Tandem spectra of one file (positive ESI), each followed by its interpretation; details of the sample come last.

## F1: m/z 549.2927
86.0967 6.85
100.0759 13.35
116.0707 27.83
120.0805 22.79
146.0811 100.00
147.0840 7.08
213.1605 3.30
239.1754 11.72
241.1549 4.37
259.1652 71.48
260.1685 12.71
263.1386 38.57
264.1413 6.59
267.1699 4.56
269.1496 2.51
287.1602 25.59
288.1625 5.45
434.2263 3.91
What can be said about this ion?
Fragments with one fitting formula: 116.0707 C5H10NO2+, 86.0967 C5H12N+. It comes off at 3.7 min.

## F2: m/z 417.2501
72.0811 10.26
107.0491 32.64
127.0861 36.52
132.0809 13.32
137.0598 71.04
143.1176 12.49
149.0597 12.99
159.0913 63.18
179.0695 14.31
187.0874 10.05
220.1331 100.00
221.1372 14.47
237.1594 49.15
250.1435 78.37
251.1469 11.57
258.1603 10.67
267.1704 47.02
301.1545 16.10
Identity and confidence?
C22H33N4O4+; most likely C22H32N4O4 as [M+H]+. No structure assigned. Class: Polypeptides. A better scan would help confirm this. (p = 0.93). It comes off at 3.8 min.
Structure candidates for C22H32N4O4 [M+H]+, most likely first: CC(C)CC(NC(=O)C(Cc1c[nH]c2ccccc12)NC(=O)C(N)C(C)C)C(=O)O 0.07 | CCC(C)C(NC(=O)C(Cc1c[nH]c2ccccc12)NC(=O)C(N)C(C)C)C(=O)O 0.04 | other 0.89
Assigned peaks: 72.0811 C4H10N+ | 107.0491 C7H7O+ | 127.0861 C6H11N2O+ | 132.0809 C9H10N+ | 137.0598 C8H9O2+ | 143.1176 C7H15N2O+ | 149.0597 C9H9O2+ | 159.0913 C10H11N2+ | 179.0695 C10H11O3+ | 187.0874 C11H11N2O+ | 220.1331 C13H18NO2+ | 237.1594 C13H21N2O2+ | 250.1435 C14H20NO3+ | 258.1603 C15H20N3O+ | 301.1545 C17H21N2O3+

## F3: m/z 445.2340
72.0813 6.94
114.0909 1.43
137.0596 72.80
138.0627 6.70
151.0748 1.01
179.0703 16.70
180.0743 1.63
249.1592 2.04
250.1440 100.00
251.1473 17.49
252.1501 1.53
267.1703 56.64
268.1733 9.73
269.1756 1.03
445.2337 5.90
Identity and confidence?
Tentatively JBIR-94, COc1cc(CCC(=O)NCCCCNC(=O)CCc2ccc(O)c(OC)c2)ccc1O (C24H32N2O6, [M+H]+). Class: Phenols. (p = 0.69). It comes off at 3.9 min.
Structure candidates for C24H32N2O6 [M+H]+, most likely first: JBIR-94, COc1cc(CCC(=O)NCCCCNC(=O)CCc2ccc(O)c(OC)c2)ccc1O 0.69 | other 0.31
Assigned peaks: 72.0813 C4H10N+ | 137.0596 C8H9O2+ | 179.0703 C10H11O3+ | 250.1440 C14H20NO3+ | 267.1703 C14H23N2O3+ | 445.2337 precursor

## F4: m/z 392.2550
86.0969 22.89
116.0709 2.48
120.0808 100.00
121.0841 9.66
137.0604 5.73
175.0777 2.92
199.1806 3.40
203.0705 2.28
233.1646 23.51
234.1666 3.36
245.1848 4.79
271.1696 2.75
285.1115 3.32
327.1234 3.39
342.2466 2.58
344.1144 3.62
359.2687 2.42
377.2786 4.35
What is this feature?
[M+H]+ of C21H33N3O4; a weak lead is Phe-Leu-Ile, CCC(C)C(NC(=O)C(CC(C)C)NC(=O)C(N)Cc1ccccc1)C(=O)O or something close to it. Class: Polypeptides. (p = 0.52). It comes off at 3.9 min.
Assigned peaks: 86.0969 C5H12N+ | 120.0808 C8H10N+ | 137.0604 C8H9O2+ | 233.1646 C14H21N2O+ | 245.1848 C12H25N2O3+

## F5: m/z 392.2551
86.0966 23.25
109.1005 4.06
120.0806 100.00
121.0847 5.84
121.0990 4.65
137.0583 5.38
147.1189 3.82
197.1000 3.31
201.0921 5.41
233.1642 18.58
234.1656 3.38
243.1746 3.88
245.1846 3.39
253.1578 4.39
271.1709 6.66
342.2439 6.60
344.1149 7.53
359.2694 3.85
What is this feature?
[M+H]+ of C21H33N3O4; a weak lead is Phe-Ile-Leu, CCC(C)C(NC(=O)C(N)Cc1ccccc1)C(=O)NC(CC(C)C)C(=O)O or something close to it. Class: Polypeptides. (p = 0.51). It comes off at 4.0 min.
Assigned peaks: 86.0966 C5H12N+ | 109.1005 C8H13+ | 120.0806 C8H10N+ | 121.0990 C9H13+ | 137.0583 C8H9O2+ | 201.0921 C13H13O2+ | 233.1642 C14H21N2O+ | 253.1578 C18H21O+ | 271.1709 C18H23O2+

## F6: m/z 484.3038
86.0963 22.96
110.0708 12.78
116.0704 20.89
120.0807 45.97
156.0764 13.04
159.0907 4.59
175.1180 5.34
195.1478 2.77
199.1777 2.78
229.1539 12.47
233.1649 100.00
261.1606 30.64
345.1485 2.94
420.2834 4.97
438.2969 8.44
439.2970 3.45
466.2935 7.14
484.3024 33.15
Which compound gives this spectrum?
Fragments with one fitting formula: 120.0807 C8H10N+, 116.0704 C5H10NO2+, 86.0963 C5H12N+. Often a marker: 120.0807 (phenylalanine immonium), 86.0963 (leucine or isoleucine immonium); isomers are possible. Formula candidates: C24H42N3O7+ (97% of fragment height). It comes off at 4.0 min.

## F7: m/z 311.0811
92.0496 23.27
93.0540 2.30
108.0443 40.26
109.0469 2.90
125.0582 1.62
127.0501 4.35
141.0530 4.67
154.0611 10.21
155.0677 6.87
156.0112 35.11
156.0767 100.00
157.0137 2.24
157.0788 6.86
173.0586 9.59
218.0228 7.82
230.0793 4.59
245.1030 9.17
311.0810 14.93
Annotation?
Likely Sulfadimethoxine, COc1cc(NS(=O)(=O)c2ccc(N)cc2)nc(OC)n1 (C12H14N4O4S, [M+H]+). Class: Benzene and substituted derivatives. (p = 0.79). It comes off at 4.0 min.
Structure candidates for C12H14N4O4S [M+H]+, most likely first: Sulfadimethoxine, COc1cc(NS(=O)(=O)c2ccc(N)cc2)nc(OC)n1 0.79 | sulphamoprine, COc1cc(OC)nc(NS(=O)(=O)c2ccc(N)cc2)n1 0.09 | Sulfadoxine, COc1ncnc(NS(=O)(=O)c2ccc(N)cc2)c1OC 0.05 | other 0.07
Assigned peaks: 92.0496 C6H6N+ | 108.0443 C6H6NO+ | 127.0501 C5H7N2O2+ | 141.0530 C7H9O3+ | 154.0611 C6H8N3O2+ | 156.0112 C6H6NO2S+ | 156.0767 C6H10N3O2+ | 218.0228 C6H8N3O4S+ loss of C6H7N | 245.1030 C12H13N4O2+ loss of H2O2S | 311.0810 precursor

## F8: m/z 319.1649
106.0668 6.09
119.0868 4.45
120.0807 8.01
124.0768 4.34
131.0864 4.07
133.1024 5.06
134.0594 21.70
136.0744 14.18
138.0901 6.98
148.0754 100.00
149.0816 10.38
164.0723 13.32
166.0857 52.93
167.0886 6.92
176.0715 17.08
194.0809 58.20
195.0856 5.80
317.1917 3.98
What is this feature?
C17H23N2O4+; most likely C17H22N2O4 as [M+H]+. No structure assigned. (p = 0.85). It comes off at 4.1 min.
Assigned peaks: 119.0868 C9H11+ | 120.0807 C8H10N+ | 124.0768 C7H10NO+ | 131.0864 C10H11+ | 133.1024 C10H13+ | 134.0594 C8H8NO+ | 136.0744 C8H10NO+ | 138.0901 C8H12NO+ | 148.0754 C9H10NO+ | 166.0857 C9H12NO2+ | 176.0715 C10H10NO2+ | 194.0809 C10H12NO3+

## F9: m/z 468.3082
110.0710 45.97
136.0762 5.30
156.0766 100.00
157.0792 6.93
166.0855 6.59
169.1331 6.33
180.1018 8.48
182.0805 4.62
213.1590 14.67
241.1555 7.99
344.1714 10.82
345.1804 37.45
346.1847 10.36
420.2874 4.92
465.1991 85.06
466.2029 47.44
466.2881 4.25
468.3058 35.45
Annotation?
Best ion formula, uncertain: C24H42N3O6+. A better scan would help confirm this. It comes off at 4.1 min.

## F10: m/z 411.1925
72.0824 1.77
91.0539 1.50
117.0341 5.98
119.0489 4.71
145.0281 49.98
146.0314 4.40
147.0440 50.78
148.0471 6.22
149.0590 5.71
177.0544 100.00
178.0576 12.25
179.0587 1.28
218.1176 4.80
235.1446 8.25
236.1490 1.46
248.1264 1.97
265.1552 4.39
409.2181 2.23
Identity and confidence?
Likely COc1cc(C=CC(=O)NCCCCNC(=O)C=Cc2ccc(O)cc2)ccc1O (C23H26N2O5, [M+H]+). Class: Cinnamic acids and derivatives. A better scan would help confirm this. (p = 0.74). It comes off at 4.2 min.
Structure candidates for C23H26N2O5 [M+H]+, most likely first: COc1cc(C=CC(=O)NCCCCNC(=O)C=Cc2ccc(O)cc2)ccc1O 0.74 | other 0.26
Assigned peaks: 117.0341 C8H5O+ | 119.0489 C8H7O+ | 145.0281 C9H5O2+ | 147.0440 C9H7O2+ coumaroyl acylium | 149.0590 C9H9O2+ | 177.0544 C10H9O3+ feruloyl acylium | 218.1176 C13H16NO2+

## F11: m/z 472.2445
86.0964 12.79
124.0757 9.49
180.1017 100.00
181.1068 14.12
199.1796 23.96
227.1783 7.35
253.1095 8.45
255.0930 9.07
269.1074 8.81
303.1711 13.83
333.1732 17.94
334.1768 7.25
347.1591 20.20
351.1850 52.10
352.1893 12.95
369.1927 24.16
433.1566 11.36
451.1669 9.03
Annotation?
Fragments with one fitting formula: 86.0964 C5H12N+. It comes off at 4.3 min.

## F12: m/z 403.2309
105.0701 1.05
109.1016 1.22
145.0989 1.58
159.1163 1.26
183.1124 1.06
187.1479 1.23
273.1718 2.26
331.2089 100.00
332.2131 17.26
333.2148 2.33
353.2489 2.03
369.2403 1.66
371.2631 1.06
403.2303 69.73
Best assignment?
C18H36NaO8+; most likely C18H36O8 as [M+Na]+. No structure assigned. A better scan would help confirm this. (p = 0.79). It comes off at 4.4 min.
Structure candidates for C18H36O8 [M+Na]+, most likely first: CC(O)COC(C)COC(C)COC(C)COC(C)COCCC(=O)O 0.23 | CCC(C)COCCOCCOCCOCCOCCOCCC(=O)O 0.09 | other 0.68

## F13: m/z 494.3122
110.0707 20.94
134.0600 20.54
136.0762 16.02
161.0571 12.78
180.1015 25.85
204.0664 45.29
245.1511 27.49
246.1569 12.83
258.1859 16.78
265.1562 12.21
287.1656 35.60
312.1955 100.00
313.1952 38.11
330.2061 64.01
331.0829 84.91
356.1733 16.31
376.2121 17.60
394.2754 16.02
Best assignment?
C27H44NO7+; most likely C27H43NO7 as [M+H]+. No structure assigned. A better scan would help confirm this. (p = 0.78). It comes off at 4.7 min.
Assigned peaks: 134.0600 C8H8NO+ | 136.0762 C8H10NO+ | 180.1015 C10H14NO2+ | 204.0664 C11H10NO3+ | 245.1511 C16H21O2+ | 258.1859 C17H24NO+ | 265.1562 C19H21O+ | 287.1656 C18H23O3+ | 330.2061 C20H28NO3+ | 376.2121 C21H30NO5+

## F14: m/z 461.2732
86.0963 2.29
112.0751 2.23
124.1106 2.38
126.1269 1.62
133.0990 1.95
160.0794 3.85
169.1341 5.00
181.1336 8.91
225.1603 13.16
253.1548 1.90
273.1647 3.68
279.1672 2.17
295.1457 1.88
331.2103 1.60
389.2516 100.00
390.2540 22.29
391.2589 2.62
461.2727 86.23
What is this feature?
C21H42NaO9+; most likely C21H42O9 as [M+Na]+. No structure assigned. A better scan would help confirm this. (p = 0.73). It comes off at 4.8 min.
Structure candidates for C21H42O9 [M+Na]+, most likely first: CC(O)COC(C)COC(C)COC(C)COC(C)COC(C)COCCC(=O)O 0.17 | CC(O)COC(C)COC(C)COC(C)COC(C)COC(C)COC(C)C(=O)O (in silico) 0.08 | other 0.75

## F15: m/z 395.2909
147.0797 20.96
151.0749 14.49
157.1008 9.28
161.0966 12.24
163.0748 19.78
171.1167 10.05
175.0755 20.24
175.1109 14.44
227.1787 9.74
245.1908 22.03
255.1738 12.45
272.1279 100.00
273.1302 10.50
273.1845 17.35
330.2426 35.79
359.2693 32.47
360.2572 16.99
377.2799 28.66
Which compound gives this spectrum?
C22H39N2O4+; most likely C22H38N2O4 as [M+H]+. No structure assigned. A better scan would help confirm this. (p = 0.74). It comes off at 4.9 min.
Assigned peaks: 147.0797 C10H11O+ | 151.0749 C9H11O2+ | 157.1008 C12H13+ | 161.0966 C11H13O+ | 163.0748 C10H11O2+ | 171.1167 C13H15+ | 175.0755 C11H11O2+ | 175.1109 C12H15O+ | 245.1908 C17H25O+ | 330.2426 C21H32NO2+ loss of CH7NO2 | 359.2693 C22H35N2O2+ loss of 2 H2O | 377.2799 C22H37N2O3+ loss of H2O

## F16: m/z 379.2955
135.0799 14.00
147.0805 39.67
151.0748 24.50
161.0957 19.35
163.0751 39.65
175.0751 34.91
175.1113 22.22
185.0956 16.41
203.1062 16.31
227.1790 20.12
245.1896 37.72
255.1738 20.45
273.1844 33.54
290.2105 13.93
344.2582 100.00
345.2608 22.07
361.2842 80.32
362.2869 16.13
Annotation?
Best ion formula, uncertain: C22H39N2O3+. (p = 0.54). It comes off at 4.9 min.
Assigned peaks: 135.0799 C9H11O+ | 147.0805 C10H11O+ | 151.0748 C9H11O2+ | 161.0957 C11H13O+ | 163.0751 C10H11O2+ | 175.0751 C11H11O2+ | 175.1113 C12H15O+ | 185.0956 C13H13O+ | 203.1062 C13H15O2+ | 245.1896 C17H25O+ | 290.2105 C18H28NO2+ loss of C4H11NO | 344.2582 C22H34NO2+ loss of H2O + NH3 | 361.2842 C22H37N2O2+ loss of H2O

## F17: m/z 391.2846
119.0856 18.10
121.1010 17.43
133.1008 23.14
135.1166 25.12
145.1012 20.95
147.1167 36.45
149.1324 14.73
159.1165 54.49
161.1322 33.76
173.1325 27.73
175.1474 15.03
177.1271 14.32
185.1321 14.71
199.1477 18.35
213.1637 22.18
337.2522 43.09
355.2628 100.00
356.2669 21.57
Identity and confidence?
C24H39O4+; most likely C24H38O4 as [M+H]+. No structure assigned. Class: Steroids and steroid derivatives. A better scan would help confirm this. (p = 0.76). It comes off at 5.0 min.
Structure candidates, most likely first: CC(CCC(=O)O)C1CCC2C3CC(=O)C4CC(O)CCC4(C)C3CCC12C as [M+H]+ 0.14 | 3beta,7beta-Dihydroxychol-5-en-24-oic Acid, CC(CCC(=O)O)C1CCC2C3C(O)C=C4CC(O)CCC4(C)C3CCC12C as [M+H]+ 0.06 | Muricholic acid, CC(CCC(=O)O)C1CCC2C3C(O)C(O)C4CC(O)CCC4(C)C3CCC12C as [M+H-H2O]+ 0.04 | 12alpha-hydroxy-3-oxo-5beta-cholan-24-oate, CC(CCC(=O)O)C1CCC2C3CCC4CC(=O)CCC4(C)C3CC(O)C12C as [M+H]+ 0.03 | other 0.73
Assigned peaks: 119.0856 C9H11+ | 121.1010 C9H13+ | 133.1008 C10H13+ | 135.1166 C10H15+ | 145.1012 C11H13+ | 147.1167 C11H15+ | 149.1324 C11H17+ | 159.1165 C12H15+ | 161.1322 C12H17+ | 173.1325 C13H17+ | 175.1474 C13H19+ | 177.1271 C12H17O+ | 185.1321 C14H17+ | 199.1477 C15H19+ | 213.1637 C16H21+ | 337.2522 C24H33O+ loss of 3 H2O | 355.2628 C24H35O2+ loss of 2 H2O

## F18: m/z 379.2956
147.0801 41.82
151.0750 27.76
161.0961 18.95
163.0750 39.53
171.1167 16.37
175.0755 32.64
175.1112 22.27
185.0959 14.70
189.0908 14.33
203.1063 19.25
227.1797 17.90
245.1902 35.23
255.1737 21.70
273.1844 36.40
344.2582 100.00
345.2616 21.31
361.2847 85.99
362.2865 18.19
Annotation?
Best ion formula, uncertain: C22H39N2O3+. (p = 0.54). It comes off at 5.0 min.
Assigned peaks: 147.0801 C10H11O+ | 151.0750 C9H11O2+ | 161.0961 C11H13O+ | 163.0750 C10H11O2+ | 171.1167 C13H15+ | 175.0755 C11H11O2+ | 175.1112 C12H15O+ | 185.0959 C13H13O+ | 189.0908 C12H13O2+ | 203.1063 C13H15O2+ | 245.1902 C17H25O+ | 344.2582 C22H34NO2+ loss of H2O + NH3 | 361.2847 C22H37N2O2+ loss of H2O

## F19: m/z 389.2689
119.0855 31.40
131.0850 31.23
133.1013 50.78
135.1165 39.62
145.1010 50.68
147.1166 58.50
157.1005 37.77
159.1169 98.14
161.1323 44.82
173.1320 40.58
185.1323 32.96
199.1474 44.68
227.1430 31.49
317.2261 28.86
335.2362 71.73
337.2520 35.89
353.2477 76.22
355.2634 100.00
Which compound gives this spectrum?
Composition C24H37O4+; not identified further. Class: Steroids and steroid derivatives. (p = 1.00). It comes off at 5.0 min.
Assigned peaks: 119.0855 C9H11+ | 131.0850 C10H11+ | 133.1013 C10H13+ | 135.1165 C10H15+ | 145.1010 C11H13+ | 147.1166 C11H15+ | 157.1005 C12H13+ | 159.1169 C12H15+ | 161.1323 C12H17+ | 173.1320 C13H17+ | 185.1323 C14H17+ | 199.1474 C15H19+ | 227.1430 C16H19O+ | 317.2261 C24H29+ loss of H8O4 | 335.2362 C24H31O+ loss of 3 H2O | 353.2477 C24H33O2+ loss of 2 H2O

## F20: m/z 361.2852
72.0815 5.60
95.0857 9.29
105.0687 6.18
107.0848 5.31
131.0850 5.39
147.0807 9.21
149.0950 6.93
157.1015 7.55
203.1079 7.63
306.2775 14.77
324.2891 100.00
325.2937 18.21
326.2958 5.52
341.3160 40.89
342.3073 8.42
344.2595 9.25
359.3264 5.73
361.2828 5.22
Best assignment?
Composition C22H37N2O2+; not identified further. A better scan would help confirm this. Much of the strong signal is not assigned to this ion. It comes off at 5.0 min.

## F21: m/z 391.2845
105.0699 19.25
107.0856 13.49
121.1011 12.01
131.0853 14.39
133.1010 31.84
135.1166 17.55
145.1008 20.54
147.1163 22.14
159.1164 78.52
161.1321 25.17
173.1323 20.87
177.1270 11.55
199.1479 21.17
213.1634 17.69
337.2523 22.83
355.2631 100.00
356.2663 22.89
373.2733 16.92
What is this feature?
Composition C24H39O4+; not identified further. Class: Steroids and steroid derivatives. A better scan would help confirm this. (p = 0.98). It comes off at 5.1 min.
Assigned peaks: 105.0699 C8H9+ | 107.0856 C8H11+ | 121.1011 C9H13+ | 131.0853 C10H11+ | 133.1010 C10H13+ | 135.1166 C10H15+ | 145.1008 C11H13+ | 147.1163 C11H15+ | 159.1164 C12H15+ | 161.1321 C12H17+ | 173.1323 C13H17+ | 177.1270 C12H17O+ | 199.1479 C15H19+ | 213.1634 C16H21+ | 337.2523 C24H33O+ loss of 3 H2O | 355.2631 C24H35O2+ loss of 2 H2O | 373.2733 C24H37O3+ loss of H2O

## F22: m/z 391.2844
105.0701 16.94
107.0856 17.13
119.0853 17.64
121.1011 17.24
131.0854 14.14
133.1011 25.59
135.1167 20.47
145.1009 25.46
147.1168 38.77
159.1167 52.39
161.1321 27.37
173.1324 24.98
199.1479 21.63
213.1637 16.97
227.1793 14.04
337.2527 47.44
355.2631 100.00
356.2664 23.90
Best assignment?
Composition C24H39O4+; not identified further. Class: Steroids and steroid derivatives. A better scan would help confirm this. (p = 0.98). It comes off at 5.1 min.
Assigned peaks: 105.0701 C8H9+ | 107.0856 C8H11+ | 119.0853 C9H11+ | 121.1011 C9H13+ | 131.0854 C10H11+ | 133.1011 C10H13+ | 135.1167 C10H15+ | 145.1009 C11H13+ | 147.1168 C11H15+ | 159.1167 C12H15+ | 161.1321 C12H17+ | 173.1324 C13H17+ | 199.1479 C15H19+ | 213.1637 C16H21+ | 227.1793 C17H23+ | 337.2527 C24H33O+ loss of 3 H2O | 355.2631 C24H35O2+ loss of 2 H2O

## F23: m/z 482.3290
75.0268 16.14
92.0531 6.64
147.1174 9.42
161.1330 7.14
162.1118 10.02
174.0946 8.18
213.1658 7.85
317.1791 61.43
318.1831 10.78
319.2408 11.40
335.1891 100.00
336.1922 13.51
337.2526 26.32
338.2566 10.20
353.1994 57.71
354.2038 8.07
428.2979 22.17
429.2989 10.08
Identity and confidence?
C27H48NO4S+; most likely C27H47NO4S as [M+H]+. No structure assigned. Class: Steroids and steroid derivatives. (p = 0.85). It comes off at 5.2 min.
Structure candidates for C27H47NO4S [M+H]+, most likely first: CSCCNC(=O)CCC(C)C1CCC2C3C(O)C(O)C4CC(O)CCC4(C)C3CCC12C 0.47 | CSCCNC(=O)CCC(C)C1CCC2C3C(O)CC4CC(O)CCC4(C)C3CC(O)C12C 0.20 | other 0.33
Assigned peaks: 75.0268 C3H7S+ | 92.0531 C3H10NS+ | 147.1174 C11H15+ | 161.1330 C12H17+ | 162.1118 C7H16NO3+ | 174.0946 C8H16NOS+ | 213.1658 C13H25S+ | 317.1791 C16H29O4S+ | 428.2979 C27H42NOS+ loss of 3 H2O

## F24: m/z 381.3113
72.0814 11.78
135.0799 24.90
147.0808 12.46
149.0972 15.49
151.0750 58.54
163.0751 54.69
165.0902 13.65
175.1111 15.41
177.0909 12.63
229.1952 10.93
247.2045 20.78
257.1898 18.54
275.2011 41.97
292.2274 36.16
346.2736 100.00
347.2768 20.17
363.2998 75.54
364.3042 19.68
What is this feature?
Best ion formula, uncertain: C22H41N2O3+. (p = 0.55). It comes off at 5.2 min.
Assigned peaks: 72.0814 C4H10N+ | 135.0799 C9H11O+ | 147.0808 C10H11O+ | 149.0972 C10H13O+ | 151.0750 C9H11O2+ | 163.0751 C10H11O2+ | 165.0902 C10H13O2+ | 175.1111 C12H15O+ | 177.0909 C11H13O2+ | 247.2045 C17H27O+ | 292.2274 C18H30NO2+ loss of C4H11NO | 346.2736 C22H36NO2+ loss of H2O + NH3 | 363.2998 C22H39N2O2+ loss of H2O

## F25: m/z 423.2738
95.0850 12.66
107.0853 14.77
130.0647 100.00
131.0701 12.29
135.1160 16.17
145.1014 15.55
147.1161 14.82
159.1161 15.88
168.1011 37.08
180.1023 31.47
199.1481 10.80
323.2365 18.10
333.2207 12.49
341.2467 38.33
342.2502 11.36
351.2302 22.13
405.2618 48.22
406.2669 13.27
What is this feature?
Best ion formula, uncertain: C24H39O6+. A better scan would help confirm this. (p = 0.78). It comes off at 5.2 min.
Assigned peaks: 95.0850 C7H11+ | 107.0853 C8H11+ | 135.1160 C10H15+ | 145.1014 C11H13+ | 147.1161 C11H15+ | 159.1161 C12H15+ | 199.1481 C15H19+ | 323.2365 C23H31O+ | 333.2207 C24H29O+ loss of H10O5 | 341.2467 C23H33O2+ loss of CH6O4 | 351.2302 C24H31O2+ loss of H8O4 | 405.2618 C24H37O5+ loss of H2O

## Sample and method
Source: Mus musculus
Mass spectrometer: maXis
Preparation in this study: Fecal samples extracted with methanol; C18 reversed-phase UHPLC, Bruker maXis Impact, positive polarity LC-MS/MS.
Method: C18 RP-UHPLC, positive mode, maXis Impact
Extract: methanol
Material: feces
Data set: SEED Mouse Fecal
